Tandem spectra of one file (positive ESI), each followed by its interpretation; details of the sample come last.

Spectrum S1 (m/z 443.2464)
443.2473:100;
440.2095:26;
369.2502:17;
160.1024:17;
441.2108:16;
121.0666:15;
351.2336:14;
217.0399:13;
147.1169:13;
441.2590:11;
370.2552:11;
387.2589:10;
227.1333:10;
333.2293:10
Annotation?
Fragments with one fitting formula: 147.1169 C11H15+. Formula: undetermined. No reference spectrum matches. tR 260 s.

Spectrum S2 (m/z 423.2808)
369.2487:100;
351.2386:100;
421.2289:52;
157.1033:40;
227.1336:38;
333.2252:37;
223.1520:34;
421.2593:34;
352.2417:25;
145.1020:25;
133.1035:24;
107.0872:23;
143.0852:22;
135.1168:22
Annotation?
Precursor loses 3 H2O to 369.2487. Fragments with one fitting formula: 145.1020 C11H13+, 143.0852 C11H11+, 135.1168 C10H15+. Formula: undetermined. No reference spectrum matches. tR 263 s.

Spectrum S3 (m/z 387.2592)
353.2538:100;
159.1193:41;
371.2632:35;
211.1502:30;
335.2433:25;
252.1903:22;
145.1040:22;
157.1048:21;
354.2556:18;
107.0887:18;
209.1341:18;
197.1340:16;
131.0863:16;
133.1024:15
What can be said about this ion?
Fragments with one fitting formula: 133.1024 C10H13+, 131.0863 C10H11+. Formula: undetermined. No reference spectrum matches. tR 268 s.

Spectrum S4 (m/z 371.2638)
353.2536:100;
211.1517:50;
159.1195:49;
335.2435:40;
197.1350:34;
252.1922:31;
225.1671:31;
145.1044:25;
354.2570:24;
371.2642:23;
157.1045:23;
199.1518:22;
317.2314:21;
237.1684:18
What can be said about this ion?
Precursor loses H2O to 353.2536, 2 H2O to 335.2435, 3 H2O to 317.2314. Formula: undetermined. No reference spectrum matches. tR 268 s.

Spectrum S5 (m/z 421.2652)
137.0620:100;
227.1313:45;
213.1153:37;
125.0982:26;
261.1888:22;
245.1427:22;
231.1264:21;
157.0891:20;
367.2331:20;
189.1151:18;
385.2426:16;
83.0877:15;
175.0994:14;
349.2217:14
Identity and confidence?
Precursor loses 2 H2O to 385.2426, 3 H2O to 367.2331. Formula: undetermined. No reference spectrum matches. tR 277 s.

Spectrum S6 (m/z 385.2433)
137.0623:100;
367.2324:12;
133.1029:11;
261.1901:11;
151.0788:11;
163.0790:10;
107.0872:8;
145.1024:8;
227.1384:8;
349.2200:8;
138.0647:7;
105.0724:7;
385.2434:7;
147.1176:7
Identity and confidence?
Precursor loses H2O to 367.2324. Fragments with one fitting formula: 147.1176 C11H15+, 145.1024 C11H13+. Formula: undetermined. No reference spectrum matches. tR 277 s.

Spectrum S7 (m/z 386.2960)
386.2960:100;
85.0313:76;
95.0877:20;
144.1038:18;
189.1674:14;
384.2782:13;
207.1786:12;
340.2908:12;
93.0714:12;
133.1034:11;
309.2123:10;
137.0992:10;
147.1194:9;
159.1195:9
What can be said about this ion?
Precursor loses CH2O2 to 340.2908. Formula: undetermined. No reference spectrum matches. tR 288 s.

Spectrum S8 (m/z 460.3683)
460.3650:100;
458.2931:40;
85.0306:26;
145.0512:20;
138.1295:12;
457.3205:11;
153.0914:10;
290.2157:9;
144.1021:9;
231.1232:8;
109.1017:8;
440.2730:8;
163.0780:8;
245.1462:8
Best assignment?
Fragments with one fitting formula: 109.1017 C8H13+. Formula: undetermined. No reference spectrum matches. tR 332 s.

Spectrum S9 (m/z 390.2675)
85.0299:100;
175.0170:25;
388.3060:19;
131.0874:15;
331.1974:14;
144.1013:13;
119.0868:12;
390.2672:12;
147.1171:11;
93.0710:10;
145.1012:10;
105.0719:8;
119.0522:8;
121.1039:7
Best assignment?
Best ion formula, uncertain: C23H36NO4+. A better scan would help confirm this. Much of the strong signal is not assigned to this ion. tR 341 s.

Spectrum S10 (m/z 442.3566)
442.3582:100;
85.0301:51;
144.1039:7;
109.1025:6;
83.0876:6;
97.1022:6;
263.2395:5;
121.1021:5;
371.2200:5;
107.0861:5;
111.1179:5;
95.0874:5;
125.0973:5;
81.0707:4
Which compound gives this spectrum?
Fragments with one fitting formula: 125.0973 C8H13O+, 121.1021 C9H13+, 111.1179 C8H15+, 109.1025 C8H13+, 107.0861 C8H11+, 97.1022 C7H13+, 81.0707 C6H9+. Formula: undetermined. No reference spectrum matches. tR 345 s.

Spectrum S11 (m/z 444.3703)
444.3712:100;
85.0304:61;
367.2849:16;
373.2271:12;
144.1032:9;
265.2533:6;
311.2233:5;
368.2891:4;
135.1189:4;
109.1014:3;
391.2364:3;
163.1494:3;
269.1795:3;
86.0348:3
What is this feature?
Ion formula C25H50NO5+; adduct and structure open. A better scan would help confirm this. tR 367 s.

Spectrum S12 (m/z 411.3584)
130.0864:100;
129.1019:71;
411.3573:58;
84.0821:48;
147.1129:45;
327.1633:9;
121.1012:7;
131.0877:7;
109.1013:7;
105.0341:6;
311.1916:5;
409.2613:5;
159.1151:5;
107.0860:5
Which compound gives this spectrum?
Likely the lipid FA 18:1 amide of lysine (C24H46N2O3, [M+H]+). tR 393 s.
Peak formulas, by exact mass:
84.0821 C5H10N+
105.0341 C7H5O+
107.0860 C8H11+
109.1013 C8H13+
121.1012 C9H13+
129.1019 C6H13N2O+
130.0864 C6H12NO2+
147.1129 C6H15N2O2+
411.3573 C24H47N2O3+ precursor

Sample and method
Species: Homo sapiens
Instrument: maXis
Preparation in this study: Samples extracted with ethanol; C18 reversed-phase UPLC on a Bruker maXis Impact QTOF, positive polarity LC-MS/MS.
Method: C18 RP-UPLC maXis Impact positive mode
Clinical group: healthy late preterm infant
Material: feces
